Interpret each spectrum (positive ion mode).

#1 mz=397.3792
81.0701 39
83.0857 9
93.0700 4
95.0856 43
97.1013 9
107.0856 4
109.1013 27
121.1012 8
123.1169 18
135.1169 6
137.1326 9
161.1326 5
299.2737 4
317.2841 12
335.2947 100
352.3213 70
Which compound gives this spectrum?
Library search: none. Tentative formulas, best first: C24H49N2O2+ (score 0.15, explains 79%). Mass differences fit C2H7N to 352.3213. Low-mass fragments fit 137.1326 C10H17+, 135.1169 C10H15+, 123.1169 C9H15+, 121.1012 C9H13+, 109.1013 C8H13+, 97.1013 C7H13+, 95.0856 C7H11+, 83.0857 C6H11+, 81.0701 C6H9+. Elutes at 11.0 min.

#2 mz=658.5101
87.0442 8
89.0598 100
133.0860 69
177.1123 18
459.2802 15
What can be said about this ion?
Ion C33H72NO11+, likely [M+NH4]+ of C33H68O11; structure open. (p = 0.78). Elutes at 11.1 min.
Possible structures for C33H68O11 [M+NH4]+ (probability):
- C13-Alcohol-10-ethoxylate, CCCCCCCCCCCCCOCCOCCOCCOCCOCCOCCOCCOCCOCCOCCO (0.23)
- CCCCCCCCCCCC(C)OCCOCCOCCOCCOCCOCCOCCOCCOCCOCCO (0.20)
- CC(C)CCCCCCCCCCOCCOCCOCCOCCOCCOCCOCCOCCOCCOCCO (0.05)
- something else (0.52)
Annotated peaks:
- 87.0442 C4H7O2+
- 89.0598 C4H9O2+
- 133.0860 C6H13O3+
- 177.1123 C8H17O4+
- 459.2802 C20H43O11+

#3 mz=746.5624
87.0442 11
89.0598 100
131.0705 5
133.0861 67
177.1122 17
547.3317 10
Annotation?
Ion formula probably C37H80NO13+. (p = 0.66). Elutes at 11.1 min.
Possible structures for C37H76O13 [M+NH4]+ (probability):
- CCCCCCCCCCCCCOCCOCCOCCOCCOCCOCCOCCOCCOCCOCCOCCOCCO (0.16)
- CCCCCCCCCCCC(C)OCCOCCOCCOCCOCCOCCOCCOCCOCCOCCOCCOCCO (in silico) (0.06)
- something else (0.78)
Annotated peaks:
- 87.0442 C4H7O2+
- 89.0598 C4H9O2+
- 131.0705 C6H11O3+
- 133.0861 C6H13O3+
- 177.1122 C8H17O4+
- 547.3317 C24H51O13+

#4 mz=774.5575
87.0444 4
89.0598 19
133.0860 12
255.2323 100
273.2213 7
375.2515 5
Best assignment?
[M+NH4]+ of C38H76O14; a weak lead is CCCCCCCCCCCCCC(=O)OCCOCCOCCOCCOCCOCCOCCOCCOCCOCCOCCOCCO or something close to it. (p = 0.69). Elutes at 11.1 min.
Possible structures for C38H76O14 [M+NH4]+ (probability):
- CCCCCCCCCCCCCC(=O)OCCOCCOCCOCCOCCOCCOCCOCCOCCOCCOCCOCCO (0.69)
- something else (0.31)
Annotated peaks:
- 87.0444 C4H7O2+
- 89.0598 C4H9O2+
- 133.0860 C6H13O3+
- 255.2323 C16H31O2+
- 273.2213 C19H29O+

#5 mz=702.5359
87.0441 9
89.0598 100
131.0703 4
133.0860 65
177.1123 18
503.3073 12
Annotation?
Ion formula probably C35H76NO12+. (p = 0.58). Elutes at 11.1 min.
Possible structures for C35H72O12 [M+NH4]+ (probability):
- CCCCCCCCCCCCCOCCOCCOCCOCCOCCOCCOCCOCCOCCOCCOCCO (0.41)
- something else (0.59)
Annotated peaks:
- 87.0441 C4H7O2+
- 89.0598 C4H9O2+
- 131.0703 C6H11O3+
- 133.0860 C6H13O3+
- 177.1123 C8H17O4+
- 503.3073 C22H47O12+

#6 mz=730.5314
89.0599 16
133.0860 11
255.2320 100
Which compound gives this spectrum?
[M+NH4]+ of C36H72O13; probably CCCCCCCCCCCCCC(=O)OCCOCCOCCOCCOCCOCCOCCOCCOCCOCCOCCO or a near isomer. (p = 0.73). Elutes at 11.1 min.
Possible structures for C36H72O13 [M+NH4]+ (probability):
- CCCCCCCCCCCCCC(=O)OCCOCCOCCOCCOCCOCCOCCOCCOCCOCCOCCO (0.73)
- something else (0.27)
Annotated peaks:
- 89.0599 C4H9O2+
- 133.0860 C6H13O3+
- 255.2320 C16H31O2+

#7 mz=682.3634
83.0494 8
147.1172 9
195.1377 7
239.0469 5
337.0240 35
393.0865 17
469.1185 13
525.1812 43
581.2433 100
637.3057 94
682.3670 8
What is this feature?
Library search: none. Tentative formulas, best first: C35H58NO8P2+ (score 0.34, explains 90%). Mass differences fit C2H7N to 637.3057. Low-mass fragments fit 147.1172 C11H15+, 83.0494 C5H7O+. Elutes at 11.1 min.

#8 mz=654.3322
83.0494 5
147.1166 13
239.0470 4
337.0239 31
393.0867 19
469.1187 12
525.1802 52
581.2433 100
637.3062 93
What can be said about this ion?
Tentatively CC(C)(C)c1ccc(OP2(=O)OCC3(CO2)COP(=O)(Oc2ccc(C(C)(C)C)cc2C(C)(C)C)OC3)c(C(C)(C)C)c1 (C33H50O8P2, [M+NH4]+). (p = 0.66). Elutes at 11.1 min.
Possible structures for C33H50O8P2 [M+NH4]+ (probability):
- CC(C)(C)c1ccc(OP2(=O)OCC3(CO2)COP(=O)(Oc2ccc(C(C)(C)C)cc2C(C)(C)C)OC3)c(C(C)(C)C)c1 (0.66)
- something else (0.34)
Annotated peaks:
- 83.0494 C5H7O+
- 147.1166 C11H15+
- 239.0470 C11H12O4P+
- 337.0239 C11H15O8P2+
- 393.0867 C15H23O8P2+
- 469.1187 C21H27O8P2+
- 525.1802 C25H35O8P2+
- 581.2433 C29H43O8P2+ loss of C4H11N
- 637.3062 C33H51O8P2+ loss of NH3

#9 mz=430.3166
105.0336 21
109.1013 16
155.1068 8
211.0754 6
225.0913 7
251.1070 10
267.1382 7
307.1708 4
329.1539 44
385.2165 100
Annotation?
Ion formula C23H44NO6+; adduct and structure open. May be an in-source fragment. Some main peaks are unassigned, so the spectrum may be mixed. Elutes at 11.1 min.

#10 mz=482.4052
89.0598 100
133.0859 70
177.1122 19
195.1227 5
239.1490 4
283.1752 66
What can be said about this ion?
Ion C25H56NO7+, likely [M+NH4]+ of C25H52O7; structure open. Likely class: Organooxygen compounds. (p = 0.89). Elutes at 11.1 min.
Possible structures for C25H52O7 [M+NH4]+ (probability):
- CCCCCCCCCCCCCOCCOCCOCCOCCOCCOCCO (0.27)
- CCCCCCCCCCCC(C)OCCOCCOCCOCCOCCOCCO (in silico) (0.08)
- something else (0.65)
Annotated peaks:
- 195.1227 C8H19O5+
- 239.1490 C10H23O6+
- 283.1752 C12H27O7+

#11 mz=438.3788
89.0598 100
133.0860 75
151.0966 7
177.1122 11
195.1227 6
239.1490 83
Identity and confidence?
Ion C23H52NO6+, likely [M+NH4]+ of C23H48O6; structure open. Likely class: Organooxygen compounds. (p = 0.89). Elutes at 11.1 min.
Possible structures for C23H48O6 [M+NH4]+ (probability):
- 2-[2-[2-[2-(2-tridecoxyethoxy)ethoxy]ethoxy]ethoxy]ethanol, CCCCCCCCCCCCCOCCOCCOCCOCCOCCO (0.20)
- CCCCCCCCCCCC(C)OCCOCCOCCOCCOCCO (in silico) (0.11)
- something else (0.69)
Annotated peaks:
- 151.0966 C6H15O4+
- 195.1227 C8H19O5+
- 239.1490 C10H23O6+

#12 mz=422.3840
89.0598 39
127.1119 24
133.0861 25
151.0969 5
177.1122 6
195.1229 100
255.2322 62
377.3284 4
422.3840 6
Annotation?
[M+NH4]+ of C23H48O5; a weak lead is 2-[2-[2-(2-pentadecoxyethoxy)ethoxy]ethoxy]ethanol, CCCCCCCCCCCCCCCOCCOCCOCCOCCO or something close to it. (p = 0.53). Elutes at 11.2 min.
Possible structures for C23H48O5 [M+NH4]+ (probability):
- 2-[2-[2-(2-pentadecoxyethoxy)ethoxy]ethoxy]ethanol, CCCCCCCCCCCCCCCOCCOCCOCCOCCO (0.53)
- CC(C)CCCC(C)CCCC(C)CCOCCOCCOCCOCCO (0.05)
- something else (0.42)
Annotated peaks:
- 127.1119 C8H15O+
- 151.0969 C6H15O4+
- 195.1229 C8H19O5+
- 422.3840 C23H52NO5+ (precursor)

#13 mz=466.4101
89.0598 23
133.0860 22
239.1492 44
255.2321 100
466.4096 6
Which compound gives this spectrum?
Ion C25H56NO6+, likely [M+NH4]+ of C25H52O6; structure open. (p = 0.76). Elutes at 11.2 min.
Possible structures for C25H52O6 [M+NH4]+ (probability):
- CCCCCCCCCCCCCCCOCCOCCOCCOCCOCCO (0.46)
- something else (0.54)
Annotated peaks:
- 239.1492 C10H23O6+
- 255.2321 C16H31O2+
- 466.4096 C25H56NO6+ (precursor)

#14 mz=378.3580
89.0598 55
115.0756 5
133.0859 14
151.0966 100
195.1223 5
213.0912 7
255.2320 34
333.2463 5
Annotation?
[M+NH4]+ of C21H44O4; a weak lead is 2-[2-(2-pentadecoxyethoxy)ethoxy]ethanol, CCCCCCCCCCCCCCCOCCOCCOCCO or something close to it. (p = 0.51). Elutes at 11.2 min.
Possible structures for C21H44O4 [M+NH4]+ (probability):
- 2-[2-(2-pentadecoxyethoxy)ethoxy]ethanol, CCCCCCCCCCCCCCCOCCOCCOCCO (0.51)
- something else (0.49)
Annotated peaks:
- 115.0756 C6H11O2+
- 151.0966 C6H15O4+

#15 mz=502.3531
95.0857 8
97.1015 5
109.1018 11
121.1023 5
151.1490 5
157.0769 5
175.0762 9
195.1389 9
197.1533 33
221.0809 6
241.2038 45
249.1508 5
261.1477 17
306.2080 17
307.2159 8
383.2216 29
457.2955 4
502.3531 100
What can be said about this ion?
Ion formula probably C30H48NO5+. (p = 0.81). Elutes at 11.2 min.
Annotated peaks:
- 95.0857 C7H11+
- 97.1015 C7H13+
- 109.1018 C8H13+
- 121.1023 C9H13+
- 151.1490 C11H19+
- 175.0762 C11H11O2+
- 195.1389 C12H19O2+
- 197.1533 C12H21O2+
- 221.0809 C12H13O4+
- 249.1508 C18H19N+•
- 457.2955 C28H41O5+ loss of C2H7N
- 502.3531 C30H48NO5+ (precursor)

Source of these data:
Source given for the study: environmental samples
Acquired on: Q Exactive
Study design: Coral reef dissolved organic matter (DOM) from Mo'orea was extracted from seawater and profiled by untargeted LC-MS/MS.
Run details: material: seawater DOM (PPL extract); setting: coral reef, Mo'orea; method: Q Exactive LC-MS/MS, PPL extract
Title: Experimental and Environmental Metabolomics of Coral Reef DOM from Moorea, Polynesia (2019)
